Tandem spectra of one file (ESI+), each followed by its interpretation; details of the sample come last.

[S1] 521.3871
521.382 (999, C29H54NaO6+ (precursor)), 378.269 (70), 377.266 (345, C21H38NaO4+), 356.291 (32), 355.284 (410), 349.237 (139, C19H34NaO4+), 328.254 (51), 327.256 (147), 126.982 (24), 95.084 (31)
ID: Tentative composition C29H54NaO6+. RT 5.9 min.

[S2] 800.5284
800.519 (999, C44H76NNaO8P+ (precursor)), 742.450 (131), 741.966 (94), 741.446 (536, C41H67NaO8P+ (loss of C3H9N)), 700.533 (90), 618.454 (123), 617.452 (310), 270.314 (431, C18H40N+), 267.177 (85), 86.097 (174)
ID: A weak lead: PC 36:6, C44H76NO8P, [M+Na]+. A better scan would help confirm this. RT 5.9 min.

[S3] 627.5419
627.535 (999, C41H71O4+ (precursor)), 592.502 (30), 356.069 (25), 342.308 (24), 341.305 (201, C21H41O3+), 269.227 (30, C20H29+), 267.269 (18, C18H35O+), 97.100 (19), 93.070 (27, C7H9+), 71.087 (36)
ID: Tentative composition C41H71O4+. A better scan would help confirm this. RT 5.9 min.

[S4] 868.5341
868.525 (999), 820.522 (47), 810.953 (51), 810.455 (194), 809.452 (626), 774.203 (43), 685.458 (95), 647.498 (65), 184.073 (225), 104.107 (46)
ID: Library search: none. Formula: undetermined. Losses from the precursor: C3H9N to 809.452. Fragments with one fitting formula: 104.107 C5H14NO+. RT 6.0 min.

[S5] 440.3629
423.332 (463, C22H47O7+ (loss of NH3)), 310.096 (78), 283.174 (999, C12H27O7+), 253.102 (71), 177.110 (75), 141.125 (55), 133.085 (819, C6H13O3+), 89.060 (641, C4H9O2+), 87.045 (84, C4H7O2+), 85.101 (59, C6H13+)
ID: Tentatively CCCCCCCCCCOCCOCCOCCOCCOCCOCCO or a related isomer (C22H46O7, [M+NH4]+). RT 6.0 min.
Structure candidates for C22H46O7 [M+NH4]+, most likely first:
  CCCCCCCCCCOCCOCCOCCOCCOCCOCCO: 0.42
  CCCCCCCCC(C)OCCOCCOCCOCCOCCOCCO (in silico): 0.05
  CCCCCC(CCC)COCCOCCOCCOCCOCCOCCO: 0.05
  none of these: 0.48

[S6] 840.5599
840.551 (999, C47H80NNaO8P+ (precursor)), 782.562 (290), 782.486 (74, C44H72NaO8P+•), 781.559 (69), 781.478 (307, C44H71NaO8P+ (loss of C3H9N)), 657.484 (252), 184.071 (283), 146.981 (61, C2H5NaO4P+), 91.054 (85, C7H7+), 86.095 (77, C5H12N+)
ID: Tentative composition C47H80NNaO8P+. Class: Glycerophospholipids. RT 6.1 min.

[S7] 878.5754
878.567 (999, C50H82NNaO8P+ (precursor)), 828.546 (30, C46H80NNaO8P+ (loss of C4H2)), 820.504 (74, C47H74NaO8P+•), 819.490 (308, C47H73NaO8P+ (loss of C3H9N)), 696.503 (48), 695.503 (225), 187.080 (29), 185.075 (27), 184.072 (135), 86.097 (75, C5H12N+)
ID: Likely formula C50H82NO8P ([M+Na]+, ion C50H82NNaO8P+). RT 6.1 min.

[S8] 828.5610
828.553 (999, C46H80NNaO8P+ (precursor)), 770.481 (70), 769.479 (365, C43H71NaO8P+ (loss of C3H9N)), 646.488 (34), 645.487 (205), 623.502 (13), 146.982 (38, C2H5NaO4P+), 86.097 (61, C5H12N+)
ID: Likely formula C46H80NO8P ([M+Na]+, ion C46H80NNaO8P+). Class: Glycerophospholipids. RT 6.2 min.

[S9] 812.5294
812.521 (999, C47H75NO8P+ (precursor)), 780.546 (54), 770.480 (54), 769.478 (137, C45H70O8P+ (loss of C2H5N)), 753.479 (60), 672.505 (55), 671.503 (345, C45H67O4+), 649.514 (80), 164.008 (346), 146.984 (101, C4H4O4P+)
ID: Tentative composition C47H75NO8P+. RT 6.3 min.

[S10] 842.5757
842.567 (999, C47H82NNaO8P+ (precursor)), 830.569 (19), 829.557 (13, C46H81NNaO8P+•), 828.549 (19, C46H80NNaO8P+ (loss of CH2)), 822.533 (14), 784.587 (59), 784.502 (18, C44H74NaO8P+•), 783.493 (105, C44H73NaO8P+ (loss of C3H9N)), 659.497 (50), 60.045 (21, C2H6NO+)
ID: Likely formula C47H82NO8P ([M+Na]+, ion C47H82NNaO8P+). A better scan would help confirm this. RT 6.3 min.

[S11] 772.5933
772.585 (999, C43H83NO8P+ (precursor)), 769.557 (9), 768.558 (14), 730.486 (7), 445.123 (7), 184.073 (317, C5H15NO4P+), 86.096 (13), 60.081 (14, C3H10N+)
ID: Tentative composition C43H83NO8P+. Class: Glycerophospholipids. RT 6.4 min.

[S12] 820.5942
820.586 (999, C47H83NO8P+ (precursor)), 811.503 (80), 810.502 (98), 800.528 (24), 782.564 (41, C44H81NO8P+ (loss of C3H2)), 756.549 (23, C42H79NO8P+ (loss of C5H4)), 719.374 (23), 665.310 (23), 601.518 (22, C39H69O4+), 184.072 (381, C5H15NO4P+)
ID: Likely formula C47H82NO8P ([M+H]+, ion C47H83NO8P+). RT 6.4 min.

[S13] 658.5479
385.274 (141, C25H37O3+), 314.279 (87), 313.273 (999, C19H37O3+), 211.146 (48), 147.116 (53, C11H15+), 133.087 (49), 107.083 (48), 105.072 (48), 95.085 (119, C7H11+), 71.086 (96, C5H11+)
ID: Likely formula C41H68O5 ([M+NH4]+, ion C41H72NO5+). RT 6.7 min.

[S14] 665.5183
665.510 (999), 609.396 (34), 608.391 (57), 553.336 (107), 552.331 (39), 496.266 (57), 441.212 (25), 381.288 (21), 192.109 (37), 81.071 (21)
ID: Tentative composition C41H70NaO5+. Another ion of the same compound would help confirm this. RT 6.9 min.

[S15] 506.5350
506.530 (999, C34H68NO+ (precursor)), 489.414 (31), 408.416 (40), 380.390 (23), 269.305 (54), 268.301 (586, C18H38N+), 156.174 (21), 83.084 (55), 71.086 (59, C5H11+), 69.070 (49, C5H9+)
ID: The ion is C34H68NO+. A better scan would help confirm this. RT 6.9 min.
Structure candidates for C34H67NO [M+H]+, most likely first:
  N-[(Z)-octadec-9-enyl]hexadecanamide, CCCCCCCCC=CCCCCCCCCNC(=O)CCCCCCCCCCCCCCC: 0.43
  none of these: 0.57

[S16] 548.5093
476.418 (38), 475.414 (225, C31H55O3+ (loss of C4H11N)), 420.355 (90), 419.352 (999, C27H47O3+), 205.123 (32), 167.070 (165, C9H11O3+), 163.111 (28), 149.060 (404, C9H9O2+), 107.049 (730, C7H7O+)
ID: [M+NH4]+ of C35H62O3; probably Irganox 1076, CCCCCCCCCCCCCCCCCCOC(=O)CCc1cc(C(C)(C)C)c(O)c(C(C)(C)C)c1 or a near isomer. RT 6.9 min.
Structure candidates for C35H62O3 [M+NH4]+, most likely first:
  Irganox 1076, CCCCCCCCCCCCCCCCCCOC(=O)CCc1cc(C(C)(C)C)c(O)c(C(C)(C)C)c1: 0.37
  octadecyl 3-(2,3-ditert-butyl-4-hydroxyphenyl)propanoate, CCCCCCCCCCCCCCCCCCOC(=O)CCc1ccc(O)c(C(C)(C)C)c1C(C)(C)C: 0.03
  none of these: 0.60

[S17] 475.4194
205.117 (30), 193.194 (48, C14H25+), 181.085 (23), 163.112 (259, C11H15O+), 149.060 (326, C9H9O2+), 121.064 (38), 107.049 (999, C7H7O+), 77.040 (56), 71.085 (62, C5H11+)
ID: Tentatively octadecyl 3-(3-tert-butyl-4-hydroxyphenyl)propanoate, CCCCCCCCCCCCCCCCCCOC(=O)CCc1ccc(O)c(C(C)(C)C)c1 or a related isomer (C31H54O3, [M+H]+). RT 6.9 min.
Structure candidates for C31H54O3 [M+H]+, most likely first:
  octadecyl 3-(3-tert-butyl-4-hydroxyphenyl)propanoate, CCCCCCCCCCCCCCCCCCOC(=O)CCc1ccc(O)c(C(C)(C)C)c1: 0.40
  tetradecyl 3-(3,5-ditert-butyl-4-hydroxyphenyl)propanoate, CCCCCCCCCCCCCCOC(=O)CCc1cc(C(C)(C)C)c(O)c(C(C)(C)C)c1: 0.04
  none of these: 0.56

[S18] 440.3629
423.328 (468), 358.151 (68), 283.176 (999, C12H27O7+), 239.148 (105, C10H23O6+), 195.120 (64), 177.111 (238, C8H17O4+), 135.100 (115), 133.086 (378, C6H13O3+), 89.059 (855, C4H9O2+), 71.084 (169)
ID: Tentatively CCCCCCCCCCOCCOCCOCCOCCOCCOCCO or a related isomer (C22H46O7, [M+NH4]+). Class: Organooxygen compounds. RT 7.1 min.
Structure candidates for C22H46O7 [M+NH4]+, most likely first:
  CCCCCCCCCCOCCOCCOCCOCCOCCOCCO: 0.42
  CCCCCCCCC(C)OCCOCCOCCOCCOCCOCCO (in silico): 0.05
  CCCCCC(CCC)COCCOCCOCCOCCOCCOCCO: 0.05
  none of these: 0.48

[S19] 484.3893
467.359 (911, C24H51O8+ (loss of NH3)), 327.202 (759, C14H31O8+), 239.151 (90), 227.085 (191), 141.164 (221, C10H21+), 133.086 (681, C6H13O3+), 89.060 (999, C4H9O2+), 85.102 (150, C6H13+), 73.064 (270, C4H9O+), 71.086 (388, C5H11+)
ID: Tentatively CCCCCCCCCCOCCOCCOCCOCCOCCOCCOCCO or a related isomer (C24H50O8, [M+NH4]+). RT 7.1 min.
Structure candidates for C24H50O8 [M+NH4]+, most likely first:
  CCCCCCCCCCOCCOCCOCCOCCOCCOCCOCCO: 0.42
  none of these: 0.58

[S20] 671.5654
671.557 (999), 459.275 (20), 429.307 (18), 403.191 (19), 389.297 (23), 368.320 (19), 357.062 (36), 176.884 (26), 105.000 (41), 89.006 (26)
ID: Tentative composition C41H76NaO5+. A better scan would help confirm this. RT 7.2 min.

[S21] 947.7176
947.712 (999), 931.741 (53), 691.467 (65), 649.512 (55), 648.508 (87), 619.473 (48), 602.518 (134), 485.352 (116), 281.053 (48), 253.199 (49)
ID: Tentative composition C61H96NaO6+. Another ion of the same compound would help confirm this. RT 7.6 min.

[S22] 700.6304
683.602 (59, C42H83O4S+ (loss of NH3)), 414.312 (59), 413.309 (389), 161.026 (66), 143.016 (999, C6H7O2S+), 115.021 (457, C5H7OS+), 105.001 (79, C3H5O2S+), 89.006 (207, C3H5OS+), 85.100 (49, C6H13+), 71.086 (33)
ID: Tentative composition C42H86NO4S+. RT 7.7 min.
Structure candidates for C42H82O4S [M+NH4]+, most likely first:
  octadecyl 3-(3-octadecoxy-3-oxopropyl)sulfanylpropanoate, CCCCCCCCCCCCCCCCCCOC(=O)CCSCCC(=O)OCCCCCCCCCCCCCCCCCC: 0.30
  CC(C)CCCCCCCCCCCCCCCOC(=O)CCSCCC(=O)OCCCCCCCCCCCCCCCC(C)C: 0.06
  none of these: 0.64

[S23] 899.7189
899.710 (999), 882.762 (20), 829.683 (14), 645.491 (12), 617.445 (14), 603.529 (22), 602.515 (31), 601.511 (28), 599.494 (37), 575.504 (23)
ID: The ion is C57H96NaO6+. Another ion of the same compound would help confirm this. RT 7.7 min.

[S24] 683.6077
683.601 (384, C42H83O4S+ (precursor)), 431.320 (57, C24H47O4S+), 414.312 (91), 413.309 (948, C24H45O3S+), 161.027 (69, C6H9O3S+), 144.018 (30), 143.017 (999, C6H7O2S+), 115.020 (223, C5H7OS+), 89.006 (122, C3H5OS+), 87.027 (44, C4H7S+)
ID: Tentatively octadecyl 3-(3-octadecoxy-3-oxopropyl)sulfanylpropanoate, CCCCCCCCCCCCCCCCCCOC(=O)CCSCCC(=O)OCCCCCCCCCCCCCCCCCC or a related isomer (C42H82O4S, [M+H]+). RT 7.7 min.
Structure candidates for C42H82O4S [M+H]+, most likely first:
  octadecyl 3-(3-octadecoxy-3-oxopropyl)sulfanylpropanoate, CCCCCCCCCCCCCCCCCCOC(=O)CCSCCC(=O)OCCCCCCCCCCCCCCCCCC: 0.62
  none of these: 0.38

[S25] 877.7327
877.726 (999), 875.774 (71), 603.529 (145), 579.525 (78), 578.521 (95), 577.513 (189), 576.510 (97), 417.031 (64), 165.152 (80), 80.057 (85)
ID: Tentative composition C57H97O6+. A better scan would help confirm this. RT 7.9 min.

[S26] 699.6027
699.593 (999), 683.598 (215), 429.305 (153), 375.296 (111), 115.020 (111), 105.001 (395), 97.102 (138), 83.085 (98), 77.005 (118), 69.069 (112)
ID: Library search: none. Formula: undetermined. Fragments with one fitting formula: 97.102 C7H13+, 83.085 C6H11+, 69.069 C5H9+. RT 7.9 min.

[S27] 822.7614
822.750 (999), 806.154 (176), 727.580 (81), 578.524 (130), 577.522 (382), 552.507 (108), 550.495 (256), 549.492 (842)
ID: The ion is C51H100NO6+. RT 8.0 min.

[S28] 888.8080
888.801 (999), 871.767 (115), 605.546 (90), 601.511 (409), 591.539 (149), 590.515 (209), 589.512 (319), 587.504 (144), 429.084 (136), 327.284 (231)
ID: The ion is C56H106NO6+. A better scan would help confirm this. RT 8.0 min.

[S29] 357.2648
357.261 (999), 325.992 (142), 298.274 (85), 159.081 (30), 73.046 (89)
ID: Tentative composition C18H38NaO5+. Another ion of the same compound would help confirm this. RT 8.0 min.

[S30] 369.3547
369.350 (999, C27H45+ (precursor)), 233.228 (126, C17H29+), 179.176 (127), 147.117 (311, C11H15+), 135.116 (407, C10H15+), 123.119 (197), 121.101 (432, C9H13+), 97.102 (243, C7H13+), 93.068 (137), 81.068 (458)
ID: The ion is C27H45+. RT 8.1 min.

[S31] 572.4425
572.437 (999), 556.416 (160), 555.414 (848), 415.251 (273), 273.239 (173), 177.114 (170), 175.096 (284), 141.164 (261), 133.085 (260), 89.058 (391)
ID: The ion is C28H62NO10+. A better scan would help confirm this. RT 8.1 min.

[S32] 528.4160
511.383 (42, C26H55O9+ (loss of NH3)), 371.228 (201, C16H35O9+), 327.201 (63, C14H31O8+), 219.115 (51), 134.088 (47), 133.086 (702, C6H13O3+), 117.090 (64, C6H13O2+), 89.060 (999, C4H9O2+), 85.103 (204), 71.084 (173, C5H11+)
ID: Tentatively CCCCCCCCCCOCCOCCOCCOCCOCCOCCOCCOCCO or a related isomer (C26H54O9, [M+NH4]+). Class: Organooxygen compounds. RT 8.1 min.
Structure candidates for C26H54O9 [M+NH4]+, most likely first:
  CCCCCCCCCCOCCOCCOCCOCCOCCOCCOCCOCCO: 0.68
  none of these: 0.32

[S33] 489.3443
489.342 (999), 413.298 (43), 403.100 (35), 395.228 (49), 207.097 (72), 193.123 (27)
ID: The ion is C24H50NaO8+. Another ion of the same compound would help confirm this. RT 8.3 min.

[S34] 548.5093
476.411 (97, C30H54NO3+ (loss of C5H12)), 475.413 (148, C31H55O3+ (loss of C4H11N)), 420.357 (187), 419.352 (999, C27H47O3+), 291.222 (41), 205.121 (70, C13H17O2+), 167.070 (141, C9H11O3+), 163.110 (38), 149.060 (303, C9H9O2+), 107.048 (904, C7H7O+)
ID: [M+NH4]+ of C35H62O3; probably Irganox 1076, CCCCCCCCCCCCCCCCCCOC(=O)CCc1cc(C(C)(C)C)c(O)c(C(C)(C)C)c1 or a near isomer. Class: Fatty Acyls. RT 8.5 min.
Structure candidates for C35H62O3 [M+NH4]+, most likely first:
  Irganox 1076, CCCCCCCCCCCCCCCCCCOC(=O)CCc1cc(C(C)(C)C)c(O)c(C(C)(C)C)c1: 0.71
  octadecyl 3-(2,3-ditert-butyl-4-hydroxyphenyl)propanoate, CCCCCCCCCCCCCCCCCCOC(=O)CCc1ccc(O)c(C(C)(C)C)c1C(C)(C)C: 0.05
  none of these: 0.24

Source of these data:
Instrument: 6560 Q-TOF LC/MS
Study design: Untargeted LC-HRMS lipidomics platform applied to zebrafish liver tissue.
Sample: run type: pooled QC
Project: Lipidomics of zebrafish liver tissues
Keywords: lipidomics
Repository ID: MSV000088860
